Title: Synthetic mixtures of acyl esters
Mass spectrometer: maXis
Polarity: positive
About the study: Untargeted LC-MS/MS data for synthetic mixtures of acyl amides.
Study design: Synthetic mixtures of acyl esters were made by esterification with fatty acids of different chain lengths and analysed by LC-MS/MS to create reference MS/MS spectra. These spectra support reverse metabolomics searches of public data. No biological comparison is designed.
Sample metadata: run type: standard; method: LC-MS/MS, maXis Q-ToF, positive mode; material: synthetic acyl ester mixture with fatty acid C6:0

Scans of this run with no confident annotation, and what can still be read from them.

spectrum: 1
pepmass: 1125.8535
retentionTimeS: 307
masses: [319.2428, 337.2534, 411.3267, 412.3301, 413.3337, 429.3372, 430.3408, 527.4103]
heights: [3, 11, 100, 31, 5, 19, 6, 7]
label: [null, "C24H33O+", "C28H43O2+", null, null, "C28H45O3+", null, null]
Annotation: C68H117O12+; most likely C34H58O6 as [2M+H]+. No structure assigned. Another ion of the same compound would help confirm this.

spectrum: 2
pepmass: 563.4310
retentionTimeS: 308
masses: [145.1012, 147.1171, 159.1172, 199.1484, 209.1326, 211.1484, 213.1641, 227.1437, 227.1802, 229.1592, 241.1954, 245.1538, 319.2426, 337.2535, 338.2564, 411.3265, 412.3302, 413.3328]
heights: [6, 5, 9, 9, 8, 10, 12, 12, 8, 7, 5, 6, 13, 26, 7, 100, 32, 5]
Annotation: C34H59O6+; most likely C34H58O6 as [M+H]+. No structure assigned. Some main peaks are unassigned, so the spectrum may be mixed.

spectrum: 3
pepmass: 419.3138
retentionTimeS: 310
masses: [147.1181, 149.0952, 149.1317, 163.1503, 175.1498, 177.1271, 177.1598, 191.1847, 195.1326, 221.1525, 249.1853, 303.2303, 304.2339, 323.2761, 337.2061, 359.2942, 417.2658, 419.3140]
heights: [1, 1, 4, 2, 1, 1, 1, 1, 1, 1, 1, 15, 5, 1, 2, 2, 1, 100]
label: [null, "C10H13O+", "C11H17+", null, null, "C12H17O+", null, null, null, "C14H21O2+", "C16H25O2+", "C18H32NaO2+", null, null, null, "C24H39O2+ (loss of H5NaO2)", null, "C24H44NaO4+ precursor"]
Annotation: Tentative composition C24H44NaO4+.

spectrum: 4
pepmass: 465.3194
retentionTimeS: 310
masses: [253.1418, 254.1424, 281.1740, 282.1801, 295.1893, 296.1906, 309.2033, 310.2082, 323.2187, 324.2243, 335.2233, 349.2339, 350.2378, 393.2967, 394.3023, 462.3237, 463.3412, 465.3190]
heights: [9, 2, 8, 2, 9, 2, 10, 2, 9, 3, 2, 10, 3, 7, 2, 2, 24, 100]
label: ["C14H21O4+", null, "C16H25O4+", null, "C17H27O4+", null, "C16H30NaO4+", null, "C17H32NaO4+", null, null, "C19H34NaO4+", null, "C22H42NaO4+ (loss of C3H4O2)", null, null, null, "C25H46NaO6+ precursor"]
Annotation: Tentative composition C25H46NaO6+.

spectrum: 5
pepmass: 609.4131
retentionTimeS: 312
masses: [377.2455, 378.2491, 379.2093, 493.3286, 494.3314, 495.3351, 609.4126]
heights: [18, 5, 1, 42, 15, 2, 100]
label: ["C24H34NaO2+", null, null, "C30H46NaO4+", null, null, "C36H58NaO6+ precursor"]
Annotation: C36H58NaO6+; most likely C36H58O6 as [M+Na]+. No structure assigned.

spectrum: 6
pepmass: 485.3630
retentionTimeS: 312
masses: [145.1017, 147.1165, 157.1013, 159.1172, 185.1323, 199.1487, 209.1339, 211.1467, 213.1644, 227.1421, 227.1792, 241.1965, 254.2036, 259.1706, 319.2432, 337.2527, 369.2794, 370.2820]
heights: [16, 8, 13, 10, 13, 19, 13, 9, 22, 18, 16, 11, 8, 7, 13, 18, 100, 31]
label: ["C11H13+", "C11H15+", "C12H13+", "C12H15+", "C14H17+", "C15H19+", null, "C16H19+", "C16H21+", "C16H19O+", "C17H23+", null, null, null, null, "C24H33O+", "C25H37O2+", null]
Annotation: C31H49O4+; most likely C31H52O6 as [M+H-2H2O]+. No structure assigned.

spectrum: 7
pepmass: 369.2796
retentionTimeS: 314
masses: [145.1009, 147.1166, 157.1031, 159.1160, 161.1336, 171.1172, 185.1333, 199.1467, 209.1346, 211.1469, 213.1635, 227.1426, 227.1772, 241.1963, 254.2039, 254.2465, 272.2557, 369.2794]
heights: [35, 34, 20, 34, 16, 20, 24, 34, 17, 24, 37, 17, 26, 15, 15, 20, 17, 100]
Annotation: By mass alone: 171.1172 C13H15+, 159.1160 C12H15+, 147.1166 C11H15+, 145.1009 C11H13+. No formula scored well. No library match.

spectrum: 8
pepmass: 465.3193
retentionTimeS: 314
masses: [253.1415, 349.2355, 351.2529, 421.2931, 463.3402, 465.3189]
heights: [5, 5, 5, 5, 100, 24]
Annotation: Tentative composition C25H46NaO6+. This scan alone may not settle the call. Some main peaks are unassigned, so the spectrum may be mixed.

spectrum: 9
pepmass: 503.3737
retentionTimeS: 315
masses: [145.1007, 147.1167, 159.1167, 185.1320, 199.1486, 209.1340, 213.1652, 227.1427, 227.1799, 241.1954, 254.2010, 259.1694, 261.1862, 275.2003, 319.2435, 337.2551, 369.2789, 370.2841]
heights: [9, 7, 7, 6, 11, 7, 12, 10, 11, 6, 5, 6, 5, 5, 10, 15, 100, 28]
label: ["C11H13+", "C11H15+", "C12H15+", "C14H17+", "C15H19+", null, null, "C16H19O+", "C17H23+", "C18H25+", null, "C17H23O2+", null, "C18H27O2+", null, null, "C25H37O2+", null]
Annotation: Tentatively CCC(C)(C)C(=O)OC1CCC2(C)C(C1)CC(O)C1C2CC(O)C2(C)C(C(C)CCC(=O)OC)CCC12 or a related isomer (C31H52O6, [M+H-H2O]+).
Candidates for C31H52O6 [M+H-H2O]+, with the chance of each: 30% CCC(C)(C)C(=O)OC1CCC2(C)C(C1)CC(O)C1C2CC(O)C2(C)C(C(C)CCC(=O)OC)CCC12 | 70% not listed

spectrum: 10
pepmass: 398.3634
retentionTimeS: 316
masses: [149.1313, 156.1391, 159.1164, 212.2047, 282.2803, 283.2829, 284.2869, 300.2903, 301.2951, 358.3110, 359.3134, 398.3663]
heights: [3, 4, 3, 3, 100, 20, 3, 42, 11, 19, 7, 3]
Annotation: Tentative composition C24H48NO3+.

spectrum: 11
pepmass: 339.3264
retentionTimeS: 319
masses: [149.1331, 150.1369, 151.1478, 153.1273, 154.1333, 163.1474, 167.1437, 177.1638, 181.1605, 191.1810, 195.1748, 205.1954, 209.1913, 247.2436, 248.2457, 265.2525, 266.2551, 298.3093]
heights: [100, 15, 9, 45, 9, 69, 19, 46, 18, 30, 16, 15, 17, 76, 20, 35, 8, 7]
label: ["C11H17+", null, "C11H19+", "C10H17O+", null, "C12H19+", "C11H19O+", "C13H21+", null, null, "C13H23O+", null, null, null, null, "C18H33O+ (loss of C4H10O)", null, null]
Annotation: C22H43O2+; most likely C22H42O2 as [M+H]+. No structure assigned. This scan alone may not settle the call.

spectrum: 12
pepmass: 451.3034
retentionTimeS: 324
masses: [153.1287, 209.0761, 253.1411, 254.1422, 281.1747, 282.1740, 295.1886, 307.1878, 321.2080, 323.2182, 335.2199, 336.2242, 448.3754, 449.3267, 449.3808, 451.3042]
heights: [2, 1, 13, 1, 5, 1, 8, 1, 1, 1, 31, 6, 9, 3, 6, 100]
label: [null, null, "C12H22NaO4+", null, "C16H25O4+", null, null, "C16H28NaO4+", null, "C17H32NaO4+", "C18H32NaO4+", null, null, null, null, "C24H44NaO6+ precursor"]
Annotation: Ion formula C24H44NaO6+; adduct and structure open. This scan alone may not settle the call.
Candidates for C24H44O6 [M+Na]+, with the chance of each: 16% Triheptanoin, CCCCCCC(=O)OCC(COC(=O)CCCCCC)OC(=O)CCCCCC | 84% not listed

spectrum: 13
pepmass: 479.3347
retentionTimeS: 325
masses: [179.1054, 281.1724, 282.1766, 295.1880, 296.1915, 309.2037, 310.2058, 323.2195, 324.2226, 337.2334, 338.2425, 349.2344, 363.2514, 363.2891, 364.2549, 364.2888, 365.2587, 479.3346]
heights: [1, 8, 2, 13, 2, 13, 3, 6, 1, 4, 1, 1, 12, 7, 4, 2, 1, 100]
label: ["C11H15O2+", "C14H26NaO4+", null, "C15H28NaO4+", null, "C16H30NaO4+", null, "C17H32NaO4+", null, "C18H34NaO4+", null, "C19H34NaO4+", "C20H36NaO4+", "C23H39O3+", null, null, null, "C26H48NaO6+ precursor"]
Annotation: Tentative composition C26H48NaO6+. This scan alone may not settle the call.
Candidates for C26H48O6 [M+Na]+, with the chance of each: 7% CCCCCCC(=O)OCC(C)(COC(=O)CCCCCC)COC(=O)CCCCCC | 93% not listed

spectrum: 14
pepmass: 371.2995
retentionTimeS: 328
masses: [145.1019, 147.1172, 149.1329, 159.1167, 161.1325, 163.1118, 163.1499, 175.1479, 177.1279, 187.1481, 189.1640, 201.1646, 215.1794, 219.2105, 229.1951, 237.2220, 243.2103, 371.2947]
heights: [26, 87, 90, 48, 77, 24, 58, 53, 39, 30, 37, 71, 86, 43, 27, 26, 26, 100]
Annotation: By mass alone: 163.1118 C11H15O+, 161.1325 C12H17+, 159.1167 C12H15+, 149.1329 C11H17+, 147.1172 C11H15+. No formula scored well. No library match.

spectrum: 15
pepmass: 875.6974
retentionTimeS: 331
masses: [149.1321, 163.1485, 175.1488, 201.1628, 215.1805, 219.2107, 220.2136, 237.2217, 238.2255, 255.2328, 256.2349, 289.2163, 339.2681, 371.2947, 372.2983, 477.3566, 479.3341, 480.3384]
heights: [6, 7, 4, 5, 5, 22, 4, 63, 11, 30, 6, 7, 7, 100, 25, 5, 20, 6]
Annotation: By mass alone: 163.1485 C12H19+, 149.1321 C11H17+. No formula scored well. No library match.

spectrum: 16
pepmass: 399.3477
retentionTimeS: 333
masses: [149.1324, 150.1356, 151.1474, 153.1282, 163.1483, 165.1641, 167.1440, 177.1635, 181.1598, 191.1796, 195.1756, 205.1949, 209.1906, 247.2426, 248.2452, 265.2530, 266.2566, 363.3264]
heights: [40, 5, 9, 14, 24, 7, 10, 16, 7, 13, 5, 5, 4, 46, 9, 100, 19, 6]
label: ["C11H17+", null, "C11H19+", null, "C12H19+", "C12H21+", null, "C13H21+", null, "C14H23+", null, "C15H25+", "C14H25O+", null, null, "C18H33O+", null, "C24H43O2+ (loss of 2 H2O)"]
Annotation: Tentatively 6-hexanoyloxyoctadecanoic acid, CCCCCCCCCCCCC(CCCCC(=O)O)OC(=O)CCCCC or a related isomer (C24H46O4, [M+H]+). Class: Fatty Acyls.

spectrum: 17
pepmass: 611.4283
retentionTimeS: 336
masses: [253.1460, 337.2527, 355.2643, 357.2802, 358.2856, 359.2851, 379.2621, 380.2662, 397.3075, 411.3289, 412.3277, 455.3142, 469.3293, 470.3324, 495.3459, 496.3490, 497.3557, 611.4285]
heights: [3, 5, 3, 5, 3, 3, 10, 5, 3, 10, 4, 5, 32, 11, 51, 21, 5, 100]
label: [null, "C24H33O+", null, null, null, null, null, "C24H37NaO2+•", null, null, null, null, null, null, "C30H48NaO4+", null, null, null]
Annotation: C36H60NaO6+; most likely C36H60O6 as [M+Na]+. No structure assigned.

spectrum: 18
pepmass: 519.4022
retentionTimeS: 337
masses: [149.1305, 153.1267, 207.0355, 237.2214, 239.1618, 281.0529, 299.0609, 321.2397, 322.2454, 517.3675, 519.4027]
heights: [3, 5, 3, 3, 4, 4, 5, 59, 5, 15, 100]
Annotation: Tentative composition C32H55O5+. This scan alone may not settle the call.

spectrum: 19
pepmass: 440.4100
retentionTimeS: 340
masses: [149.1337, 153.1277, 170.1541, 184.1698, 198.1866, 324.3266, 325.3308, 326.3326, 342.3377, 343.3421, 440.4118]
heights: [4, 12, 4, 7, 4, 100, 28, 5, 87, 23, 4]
label: [null, "C10H17O+", "C10H20NO+", "C11H22NO+", null, "C21H42NO+", null, null, "C21H44NO2+ (loss of C6H10O)", null, "C27H54NO3+ precursor"]
Annotation: C27H54NO3+; most likely C27H53NO3 as [M+H]+. No structure assigned.

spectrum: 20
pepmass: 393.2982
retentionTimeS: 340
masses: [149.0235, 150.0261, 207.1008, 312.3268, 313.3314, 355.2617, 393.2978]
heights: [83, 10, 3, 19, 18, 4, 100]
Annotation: Tentative composition C22H42NaO4+. This scan alone may not settle the call.

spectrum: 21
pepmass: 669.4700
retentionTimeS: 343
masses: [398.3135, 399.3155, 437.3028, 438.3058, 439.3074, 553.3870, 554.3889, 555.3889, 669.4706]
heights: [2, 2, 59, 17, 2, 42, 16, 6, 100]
label: [null, null, "C27H42NaO3+", null, null, "C33H54NaO5+", null, null, "C39H66NaO7+ precursor"]
Annotation: Tentative composition C39H66NaO7+. Another ion of the same compound would help confirm this.

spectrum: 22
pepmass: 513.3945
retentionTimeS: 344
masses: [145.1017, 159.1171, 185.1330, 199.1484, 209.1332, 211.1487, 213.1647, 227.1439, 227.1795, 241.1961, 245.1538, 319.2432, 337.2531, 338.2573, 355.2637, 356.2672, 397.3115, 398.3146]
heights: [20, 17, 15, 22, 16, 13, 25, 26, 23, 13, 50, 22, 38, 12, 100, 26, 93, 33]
label: ["C11H13+", "C12H15+", "C14H17+", "C15H19+", null, "C16H19+", null, null, "C17H23+", null, "C16H21O2+", null, "C24H33O+", null, "C24H35O2+", null, null, null]
Annotation: Tentatively CCCCCCCCC(=O)OC1CCC2(C)C(C1)CC(O)C1C2CC(O)C2(C)C(C(C)CCC(=O)O)CCC12 or a related isomer (C33H56O6, [M+H-2H2O]+).
Candidates for C33H56O6 [M+H-2H2O]+, with the chance of each: 19% CCCCCCCCC(=O)OC1CCC2(C)C(C1)CC(O)C1C2CC(O)C2(C)C(C(C)CCC(=O)O)CCC12 | 3% CCC(C)C(=O)OC1CCC2(C)C(C1)CC(O)C1C2CC(O)C2(C)C(C(C)CCC(=O)OC(C)(C)C)CCC12 | 78% not listed

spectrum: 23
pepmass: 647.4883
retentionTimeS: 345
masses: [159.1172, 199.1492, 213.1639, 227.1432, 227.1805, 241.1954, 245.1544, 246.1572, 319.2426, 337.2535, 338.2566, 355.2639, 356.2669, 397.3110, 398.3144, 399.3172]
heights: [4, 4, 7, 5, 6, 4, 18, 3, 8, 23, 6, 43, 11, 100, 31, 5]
label: [null, null, "C16H21+", "C16H19O+", null, "C18H25+", null, null, "C24H31+", "C24H33O+", null, "C24H35O2+", null, "C27H41O2+", null, null]
Annotation: C39H67O7+; most likely C39H66O7 as [M+H]+. No structure assigned.

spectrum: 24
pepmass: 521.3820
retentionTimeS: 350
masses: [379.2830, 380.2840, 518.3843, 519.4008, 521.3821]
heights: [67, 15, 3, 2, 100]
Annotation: C29H54NaO6+; most likely C29H54O6 as [M+Na]+. No structure assigned. Another ion of the same compound would help confirm this.

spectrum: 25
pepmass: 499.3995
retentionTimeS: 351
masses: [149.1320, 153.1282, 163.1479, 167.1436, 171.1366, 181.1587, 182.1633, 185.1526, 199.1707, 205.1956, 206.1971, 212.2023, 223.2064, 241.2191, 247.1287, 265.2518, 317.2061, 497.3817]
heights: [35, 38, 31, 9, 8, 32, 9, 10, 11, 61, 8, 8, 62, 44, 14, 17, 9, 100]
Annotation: C29H55O6+; most likely C29H54O6 as [M+H]+. No structure assigned.
